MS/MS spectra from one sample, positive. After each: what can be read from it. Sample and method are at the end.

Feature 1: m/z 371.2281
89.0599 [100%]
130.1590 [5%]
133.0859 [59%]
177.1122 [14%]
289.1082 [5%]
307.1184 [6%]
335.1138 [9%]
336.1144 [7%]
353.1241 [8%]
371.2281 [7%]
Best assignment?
[M+H]+ of C16H34O9; probably Octaethylene glycol, OCCOCCOCCOCCOCCOCCOCCOCCO or a near isomer. RT 3.2 min.
Ranked candidates for C16H34O9 [M+H]+: Octaethylene glycol, OCCOCCOCCOCCOCCOCCOCCOCCO: 36%; not listed: 64%
Annotated peaks: 371.2281 C16H35O9+ precursor; 177.1122 C8H17O4+ loss of C8H18O5; 133.0859 C6H13O3+; 89.0599 C4H9O2+

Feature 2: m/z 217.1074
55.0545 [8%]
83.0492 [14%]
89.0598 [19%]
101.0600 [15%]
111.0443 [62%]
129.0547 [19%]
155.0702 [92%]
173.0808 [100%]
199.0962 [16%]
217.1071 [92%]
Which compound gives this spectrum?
C10H17O5+; most likely C10H16O5 as [M+H]+. No structure assigned. RT 3.3 min.
Ranked candidates: Lactone G (AA-DEG), O=C1CCCCC(=O)OCCOCCO1 as [M+H]+: 30%; bis(2-hydroxyethyl) hexanedioate, O=C(CCCCC(=O)OCCO)OCCO as [M+H-H2O]+: 10%; 6-[2-(2-hydroxyethoxy)ethoxy]-6-oxohexanoic acid, O=C(O)CCCCC(=O)OCCOCCO as [M+H-H2O]+: 9%; not listed: 51%
Annotated peaks: 217.1071 C10H17O5+ precursor; 199.0962 C10H15O4+ loss of H2O; 173.0808 C8H13O4+ loss of C2H4O; 155.0702 C8H11O3+ loss of C2H6O2; 129.0547 C6H9O3+ loss of C4H8O2; 111.0443 C6H7O2+ loss of C4H10O3; 101.0600 C5H9O2+ loss of C5H8O3; 89.0598 C4H9O2+ loss of C6H8O3; 83.0492 C5H7O+ loss of C5H10O4; 55.0545 C4H7+ loss of C6H10O5

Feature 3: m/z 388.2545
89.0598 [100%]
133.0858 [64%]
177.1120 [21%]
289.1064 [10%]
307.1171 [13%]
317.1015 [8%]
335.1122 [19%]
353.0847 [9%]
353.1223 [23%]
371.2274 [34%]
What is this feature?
[M+NH4]+ of C16H34O9; best candidate, uncertain: Octaethylene glycol, OCCOCCOCCOCCOCCOCCOCCOCCO. Class: Organooxygen compounds. RT 3.3 min.
Ranked candidates for C16H34O9 [M+NH4]+: Octaethylene glycol, OCCOCCOCCOCCOCCOCCOCCOCCO: 61%; not listed: 39%
Annotated peaks: 371.2274 C16H35O9+ loss of NH3; 177.1120 C8H17O4+; 133.0858 C6H13O3+; 89.0598 C4H9O2+

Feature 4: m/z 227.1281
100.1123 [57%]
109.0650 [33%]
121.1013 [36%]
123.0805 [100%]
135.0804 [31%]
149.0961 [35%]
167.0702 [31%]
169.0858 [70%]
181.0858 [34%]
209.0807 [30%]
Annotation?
C12H19O4+; most likely C12H18O4 as [M+H]+. No structure assigned. RT 3.3 min.
Annotated peaks: 181.0858 C10H13O3+ loss of C2H6O; 169.0858 C9H13O3+ loss of C3H6O; 167.0702 C9H11O3+ loss of C3H8O; 149.0961 C10H13O+ loss of C2H6O3; 135.0804 C9H11O+ loss of C3H8O3; 123.0805 C8H11O+ loss of C4H8O3; 121.1013 C9H13+ loss of C3H6O4; 109.0650 C7H9O+ loss of C5H10O3

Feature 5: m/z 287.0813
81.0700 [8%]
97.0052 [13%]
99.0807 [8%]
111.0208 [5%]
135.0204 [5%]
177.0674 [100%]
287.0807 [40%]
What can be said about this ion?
Likely CCC1(COP(C)(=O)OC)COP(C)(=O)OC1 (C9H20O6P2, [M+H]+). Class: Organooxygen compounds. RT 3.3 min.
Ranked candidates for C9H20O6P2 [M+H]+: CCC1(COP(C)(=O)OC)COP(C)(=O)OC1: 77%; not listed: 23%
Annotated peaks: 287.0807 C9H21O6P2+ precursor; 177.0674 C7H14O3P+ loss of C2H7O3P; 135.0204 C4H8O3P+ loss of C5H13O3P; 111.0208 C2H8O3P+ loss of C7H13O3P; 99.0807 C6H11O+ loss of C3H10O5P2; 97.0052 CH6O3P+ loss of C8H15O3P; 81.0700 C6H9+

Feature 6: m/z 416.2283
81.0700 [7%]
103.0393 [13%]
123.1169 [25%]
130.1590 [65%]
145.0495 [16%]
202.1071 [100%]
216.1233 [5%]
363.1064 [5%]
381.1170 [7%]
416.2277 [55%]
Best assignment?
Fragments with one fitting formula: 130.1590 C8H20N+, 123.1169 C9H15+, 103.0393 C4H7O3+, 81.0700 C6H9+. Formula candidates: C20H34NO8+ (79% of fragment height). RT 3.3 min.

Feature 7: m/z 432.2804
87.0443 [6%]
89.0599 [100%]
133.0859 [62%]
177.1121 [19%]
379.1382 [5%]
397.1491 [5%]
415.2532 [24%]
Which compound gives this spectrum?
[M+NH4]+ of C18H38O10; probably Nonaethylene glycol, OCCOCCOCCOCCOCCOCCOCCOCCOCCO or a near isomer. Class: Organooxygen compounds. RT 3.4 min.
Ranked candidates for C18H38O10 [M+NH4]+: Nonaethylene glycol, OCCOCCOCCOCCOCCOCCOCCOCCOCCO: 47%; not listed: 53%
Annotated peaks: 415.2532 C18H39O10+ loss of NH3; 177.1121 C8H17O4+; 133.0859 C6H13O3+; 89.0599 C4H9O2+; 87.0443 C4H7O2+

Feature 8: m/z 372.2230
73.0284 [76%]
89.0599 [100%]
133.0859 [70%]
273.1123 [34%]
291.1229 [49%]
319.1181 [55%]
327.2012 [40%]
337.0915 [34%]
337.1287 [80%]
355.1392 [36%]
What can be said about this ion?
Ion formula probably C15H34NO9+. This scan alone may not settle the call. Some main peaks are unassigned, so the spectrum may be mixed. RT 3.5 min.

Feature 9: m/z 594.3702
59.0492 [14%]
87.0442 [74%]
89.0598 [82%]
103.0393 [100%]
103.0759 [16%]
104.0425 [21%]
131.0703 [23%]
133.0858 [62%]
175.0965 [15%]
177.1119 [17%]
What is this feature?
C25H56NO14+; most likely C25H52O14 as [M+NH4]+. No structure assigned. This scan alone may not settle the call. RT 3.6 min.
Annotated peaks: 177.1119 C8H17O4+; 175.0965 C8H15O4+; 133.0858 C6H13O3+; 131.0703 C6H11O3+; 103.0759 C5H11O2+; 103.0393 C4H7O3+; 89.0598 C4H9O2+; 87.0442 C4H7O2+; 59.0492 C3H7O+

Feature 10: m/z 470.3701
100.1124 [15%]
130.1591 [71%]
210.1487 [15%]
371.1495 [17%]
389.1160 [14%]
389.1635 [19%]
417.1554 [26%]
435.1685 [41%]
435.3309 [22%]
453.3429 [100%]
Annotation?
Tentatively O=C1CCCCC(=O)NCCCCCCNC(=O)CCCCC(=O)NCCCCCCN1 or a related isomer (C24H44N4O4, [M+NH4]+). RT 3.7 min.
Ranked candidates for C24H44N4O4 [M+NH4]+: O=C1CCCCC(=O)NCCCCCCNC(=O)CCCCC(=O)NCCCCCCN1: 27%; O=C1CCCCCNC(=O)CCCCCNC(=O)CCCCCNC(=O)CCCCCN1: 4%; not listed: 69%
Annotated peaks: 453.3429 C24H45N4O4+ loss of NH3; 435.3309 C24H43N4O3+ loss of H2O + NH3; 210.1487 C12H20NO2+; 130.1591 C8H20N+; 100.1124 C6H14N+

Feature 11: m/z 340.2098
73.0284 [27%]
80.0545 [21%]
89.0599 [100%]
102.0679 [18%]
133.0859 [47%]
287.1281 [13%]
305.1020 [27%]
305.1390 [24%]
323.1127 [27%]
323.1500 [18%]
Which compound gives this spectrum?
Fragments with one fitting formula: 89.0599 C4H9O2+, 73.0284 C3H5O2+. RT 3.7 min.

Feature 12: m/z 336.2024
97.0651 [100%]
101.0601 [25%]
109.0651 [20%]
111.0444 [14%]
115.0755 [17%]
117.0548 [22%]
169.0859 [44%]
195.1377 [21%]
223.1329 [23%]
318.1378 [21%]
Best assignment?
C15H30NO7+; most likely C15H26O7 as [M+NH4]+. No structure assigned. RT 3.7 min.
Annotated peaks: 223.1329 C13H19O3+ loss of C2H11NO4; 195.1377 C12H19O2+ loss of C3H11NO5; 169.0859 C9H13O3+ loss of C6H17NO4; 117.0548 C5H9O3+; 115.0755 C6H11O2+; 111.0444 C6H7O2+; 109.0651 C7H9O+; 101.0601 C5H9O2+; 97.0651 C6H9O+

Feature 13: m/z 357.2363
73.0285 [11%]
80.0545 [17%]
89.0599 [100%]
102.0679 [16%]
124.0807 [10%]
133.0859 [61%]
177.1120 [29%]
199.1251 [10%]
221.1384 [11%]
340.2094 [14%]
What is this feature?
Precursor loses NH3 to 340.2094. Fragments with one fitting formula: 89.0599 C4H9O2+, 73.0285 C3H5O2+. RT 3.7 min.

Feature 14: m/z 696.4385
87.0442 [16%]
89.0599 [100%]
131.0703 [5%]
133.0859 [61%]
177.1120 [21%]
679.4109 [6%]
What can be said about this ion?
Likely HO-PEG15-OH, OCCOCCOCCOCCOCCOCCOCCOCCOCCOCCOCCOCCOCCOCCOCCO (C30H62O16, [M+NH4]+). Class: Organooxygen compounds. RT 3.8 min.
Ranked candidates for C30H62O16 [M+NH4]+: HO-PEG15-OH, OCCOCCOCCOCCOCCOCCOCCOCCOCCOCCOCCOCCOCCOCCOCCO: 89%; not listed: 11%
Annotated peaks: 679.4109 C30H63O16+ loss of NH3; 177.1120 C8H17O4+; 133.0859 C6H13O3+; 131.0703 C6H11O3+; 89.0599 C4H9O2+; 87.0442 C4H7O2+

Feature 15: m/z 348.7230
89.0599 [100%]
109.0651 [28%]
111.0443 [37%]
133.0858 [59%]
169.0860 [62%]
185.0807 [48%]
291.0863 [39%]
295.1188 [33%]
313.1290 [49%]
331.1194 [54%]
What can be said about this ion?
Fragments with one fitting formula: 89.0599 C4H9O2+. RT 3.8 min.

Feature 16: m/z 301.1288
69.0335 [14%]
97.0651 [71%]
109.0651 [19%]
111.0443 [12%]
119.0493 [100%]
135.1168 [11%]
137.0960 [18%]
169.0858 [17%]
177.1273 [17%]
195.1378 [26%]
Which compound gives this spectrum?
Tentatively Cc1ccc(C(=O)OCC(O)C(O)C(O)C(O)CO)cc1 or a related isomer (C14H20O7, [M+H]+). Class: Benzene and substituted derivatives. RT 3.8 min.
Ranked candidates for C14H20O7 [M+H]+: Cc1ccc(C(=O)OCC(O)C(O)C(O)C(O)CO)cc1: 24%; Cc1ccccc1C(=O)OCC(O)C(O)C(O)C(O)CO: 8%; not listed: 68%
Annotated peaks: 195.1378 C12H19O2+ loss of C2H2O5; 177.1273 C12H17O+ loss of C2H4O6; 169.0858 C9H13O3+ loss of C5H8O4; 137.0960 C9H13O+ loss of C5H8O6; 135.1168 C10H15+ loss of C4H6O7; 119.0493 C8H7O+ loss of C6H14O6; 111.0443 C6H7O2+ loss of C8H14O5; 109.0651 C7H9O+ loss of C7H12O6; 97.0651 C6H9O+; 69.0335 C4H5O+

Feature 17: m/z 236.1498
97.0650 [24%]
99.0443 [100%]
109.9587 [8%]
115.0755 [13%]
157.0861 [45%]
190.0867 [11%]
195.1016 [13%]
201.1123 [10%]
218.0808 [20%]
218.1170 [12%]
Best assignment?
C10H22NO5+; most likely C10H18O5 as [M+NH4]+. No structure assigned. RT 3.8 min.
Annotated peaks: 201.1123 C10H17O4+ loss of H2O + NH3; 157.0861 C8H13O3+ loss of C2H9NO2; 115.0755 C6H11O2+ loss of C4H11NO3; 99.0443 C5H7O2+ loss of C5H15NO3; 97.0650 C6H9O+ loss of C4H13NO4

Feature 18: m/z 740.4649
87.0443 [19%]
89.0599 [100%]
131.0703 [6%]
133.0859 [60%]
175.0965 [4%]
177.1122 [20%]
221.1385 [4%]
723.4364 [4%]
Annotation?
Likely HO-PEG16-OH, OCCOCCOCCOCCOCCOCCOCCOCCOCCOCCOCCOCCOCCOCCOCCOCCO (C32H66O17, [M+NH4]+). Class: Organooxygen compounds. RT 3.8 min.
Ranked candidates for C32H66O17 [M+NH4]+: HO-PEG16-OH, OCCOCCOCCOCCOCCOCCOCCOCCOCCOCCOCCOCCOCCOCCOCCOCCO: 83%; not listed: 17%
Annotated peaks: 723.4364 C32H67O17+ loss of NH3; 221.1385 C10H21O5+; 177.1122 C8H17O4+; 175.0965 C8H15O4+; 133.0859 C6H13O3+; 131.0703 C6H11O3+; 89.0599 C4H9O2+; 87.0443 C4H7O2+

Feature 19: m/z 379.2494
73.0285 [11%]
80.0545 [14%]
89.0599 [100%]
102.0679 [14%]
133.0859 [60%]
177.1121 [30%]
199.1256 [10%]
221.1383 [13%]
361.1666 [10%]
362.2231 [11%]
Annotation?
Ion formula probably C22H35O5+. RT 3.8 min.
Annotated peaks: 73.0285 C3H5O2+

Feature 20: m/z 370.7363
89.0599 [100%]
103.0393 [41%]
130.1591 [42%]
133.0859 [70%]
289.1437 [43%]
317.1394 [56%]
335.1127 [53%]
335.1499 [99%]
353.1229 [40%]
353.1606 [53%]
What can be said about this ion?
Fragments with one fitting formula: 130.1591 C8H20N+, 103.0393 C4H7O3+, 89.0599 C4H9O2+. RT 3.8 min.

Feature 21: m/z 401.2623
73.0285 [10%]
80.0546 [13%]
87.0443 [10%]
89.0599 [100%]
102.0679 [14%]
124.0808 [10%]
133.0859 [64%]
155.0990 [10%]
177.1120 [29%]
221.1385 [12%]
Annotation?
Fragments with one fitting formula: 89.0599 C4H9O2+, 87.0443 C4H7O2+, 73.0285 C3H5O2+. RT 3.9 min.

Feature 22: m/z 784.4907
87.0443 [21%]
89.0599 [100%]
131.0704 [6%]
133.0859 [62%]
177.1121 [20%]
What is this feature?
Likely HO-PEG17-OH, OCCOCCOCCOCCOCCOCCOCCOCCOCCOCCOCCOCCOCCOCCOCCOCCOCCO (C34H70O18, [M+NH4]+). Class: Organooxygen compounds. RT 3.9 min.
Ranked candidates for C34H70O18 [M+NH4]+: HO-PEG17-OH, OCCOCCOCCOCCOCCOCCOCCOCCOCCOCCOCCOCCOCCOCCOCCOCCOCCO: 87%; not listed: 13%
Annotated peaks: 177.1121 C8H17O4+; 133.0859 C6H13O3+; 131.0704 C6H11O3+; 89.0599 C4H9O2+; 87.0443 C4H7O2+

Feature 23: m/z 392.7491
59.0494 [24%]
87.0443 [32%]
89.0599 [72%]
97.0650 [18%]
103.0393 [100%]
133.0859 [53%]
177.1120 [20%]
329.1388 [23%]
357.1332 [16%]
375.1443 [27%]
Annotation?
Fragments with one fitting formula: 103.0393 C4H7O3+, 89.0599 C4H9O2+, 87.0443 C4H7O2+, 59.0494 C3H7O+. RT 3.9 min.

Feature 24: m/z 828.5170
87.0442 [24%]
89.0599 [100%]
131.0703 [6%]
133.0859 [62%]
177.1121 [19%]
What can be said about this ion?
Likely OCCOCCOCCOCCOCCOCCOCCOCCOCCOCCOCCOCCOCCOCCOCCOCCOCCOCCO (C36H74O19, [M+NH4]+). Class: Organooxygen compounds. RT 3.9 min.
Ranked candidates for C36H74O19 [M+NH4]+: OCCOCCOCCOCCOCCOCCOCCOCCOCCOCCOCCOCCOCCOCCOCCOCCOCCOCCO: 70%; not listed: 30%
Annotated peaks: 177.1121 C8H17O4+; 133.0859 C6H13O3+; 131.0703 C6H11O3+; 89.0599 C4H9O2+; 87.0442 C4H7O2+

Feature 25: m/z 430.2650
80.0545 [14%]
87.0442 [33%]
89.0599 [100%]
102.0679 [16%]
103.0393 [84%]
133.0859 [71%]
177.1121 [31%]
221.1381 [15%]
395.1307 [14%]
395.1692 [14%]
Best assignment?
[M+NH4]+ of C18H36O10; best candidate, uncertain: CCOC(=O)COCCOCCOCCOCCOCCOCCOCCO. Class: Carboxylic acids and derivatives. This scan alone may not settle the call. RT 4.0 min.
Ranked candidates for C18H36O10 [M+NH4]+: CCOC(=O)COCCOCCOCCOCCOCCOCCOCCO: 63%; COC(=O)CCOCCOCCOCCOCCOCCOCCOCCO: 5%; not listed: 32%
Annotated peaks: 221.1381 C10H21O5+; 177.1121 C8H17O4+; 133.0859 C6H13O3+; 103.0393 C4H7O3+; 89.0599 C4H9O2+; 87.0442 C4H7O2+

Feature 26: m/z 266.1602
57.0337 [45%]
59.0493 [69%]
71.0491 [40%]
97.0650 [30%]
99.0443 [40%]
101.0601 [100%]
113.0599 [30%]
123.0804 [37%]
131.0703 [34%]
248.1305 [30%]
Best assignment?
C11H24NO6+; most likely C11H20O6 as [M+NH4]+. No structure assigned. RT 4.0 min.
Annotated peaks: 131.0703 C6H11O3+ loss of C5H13NO3; 123.0804 C8H11O+ loss of C3H13NO5; 113.0599 C6H9O2+ loss of C5H15NO4; 101.0601 C5H9O2+ loss of C6H15NO4; 99.0443 C5H7O2+ loss of C6H17NO4; 97.0650 C6H9O+ loss of C5H15NO5; 71.0491 C4H7O+ loss of C7H17NO5; 59.0493 C3H7O+; 57.0337 C3H5O+

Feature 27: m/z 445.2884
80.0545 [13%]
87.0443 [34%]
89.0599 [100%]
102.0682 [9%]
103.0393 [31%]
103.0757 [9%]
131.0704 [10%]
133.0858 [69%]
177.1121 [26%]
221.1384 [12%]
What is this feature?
Fragments with one fitting formula: 103.0757 C5H11O2+, 103.0393 C4H7O3+, 89.0599 C4H9O2+, 87.0443 C4H7O2+. RT 4.0 min.

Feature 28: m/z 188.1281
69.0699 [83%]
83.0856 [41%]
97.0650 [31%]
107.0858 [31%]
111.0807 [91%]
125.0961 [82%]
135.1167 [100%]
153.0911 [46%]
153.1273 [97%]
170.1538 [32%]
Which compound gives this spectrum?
The ion is C9H18NO3+. RT 4.0 min.
Annotated peaks: 153.0911 C9H13O2+ loss of H2O + NH3; 125.0961 C8H13O+ loss of CH5NO2; 111.0807 C7H11O+ loss of C2H7NO2; 107.0858 C8H11+ loss of CH7NO3; 97.0650 C6H9O+ loss of C3H9NO2; 83.0856 C6H11+ loss of C3H7NO3; 69.0699 C5H9+ loss of C4H9NO3

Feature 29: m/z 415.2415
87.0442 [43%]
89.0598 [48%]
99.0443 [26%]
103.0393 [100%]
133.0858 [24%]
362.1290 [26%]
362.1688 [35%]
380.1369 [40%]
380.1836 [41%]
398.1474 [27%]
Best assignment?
Fragments with one fitting formula: 103.0393 C4H7O3+, 89.0598 C4H9O2+, 87.0442 C4H7O2+. RT 4.0 min.

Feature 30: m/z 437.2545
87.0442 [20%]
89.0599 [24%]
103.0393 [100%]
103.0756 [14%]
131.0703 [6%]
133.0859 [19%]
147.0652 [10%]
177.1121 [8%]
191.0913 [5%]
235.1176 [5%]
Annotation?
Formula candidates: C24H37O7+ (92% of fragment height). If right, neutral C24H36O7, [M+H]+. Assuming C24H37O7+: main product ions: 235.1176 C10H19O6+, 191.0913 C8H15O5+, 147.0652 C6H11O4+, 131.0703 C6H11O3+, 103.0756 C5H11O2+, 103.0393 C4H7O3+, 87.0442 C4H7O2+. RT 4.0 min.

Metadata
Study organism: Cyanobacteria
Mass spectrometer: Q Exactive
Study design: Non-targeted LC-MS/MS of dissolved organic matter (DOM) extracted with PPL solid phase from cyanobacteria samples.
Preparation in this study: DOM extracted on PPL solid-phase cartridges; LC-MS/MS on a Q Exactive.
Extract: PPL solid phase extraction
Material: dissolved organic matter PPL extract
Dataset: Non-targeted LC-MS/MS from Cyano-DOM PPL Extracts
